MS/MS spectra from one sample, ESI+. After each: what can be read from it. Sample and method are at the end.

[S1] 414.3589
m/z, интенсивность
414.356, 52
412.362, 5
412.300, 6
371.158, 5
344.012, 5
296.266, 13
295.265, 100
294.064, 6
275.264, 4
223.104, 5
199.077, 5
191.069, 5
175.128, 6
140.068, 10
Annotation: Ion formula probably C24H48NO4+. This scan alone may not settle the call. Confidence 0.84. It comes off at 5.9 min.
Peaks:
- 295.265 C19H35O2+
- 414.356 precursor

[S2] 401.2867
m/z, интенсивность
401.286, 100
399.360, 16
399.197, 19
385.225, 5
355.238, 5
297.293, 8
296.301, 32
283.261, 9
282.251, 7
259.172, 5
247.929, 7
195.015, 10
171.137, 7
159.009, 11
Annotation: Ion formula C20H42NaO6+; adduct and structure open. Another ion of the same compound would help confirm this. It comes off at 5.9 min.

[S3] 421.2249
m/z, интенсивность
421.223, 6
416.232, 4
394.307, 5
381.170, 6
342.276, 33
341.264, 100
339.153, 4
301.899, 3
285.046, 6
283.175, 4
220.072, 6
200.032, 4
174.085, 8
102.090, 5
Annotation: Ion C18H38NaO7S+, likely [M+Na]+ of C18H38O7S; structure open. This scan alone may not settle the call. Confidence 0.82. It comes off at 6.0 min.
Peaks:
- 283.175 C12H27O7+
- 341.264 C18H38NaO4+ (loss of SO3)
- 421.223 precursor
Ranked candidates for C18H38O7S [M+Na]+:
- 2-[2-(2-dodecoxyethoxy)ethoxy]ethyl hydrogen sulfate, CCCCCCCCCCCCOCCOCCOCCOS(=O)(=O)O, p=0.37
- something else, p=0.63

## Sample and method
Sample origin: Homo sapiens
MS platform: maXis
Preparation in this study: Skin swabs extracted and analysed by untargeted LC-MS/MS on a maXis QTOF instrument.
Run details: material: skin swab; clinical group: healthy
Dataset: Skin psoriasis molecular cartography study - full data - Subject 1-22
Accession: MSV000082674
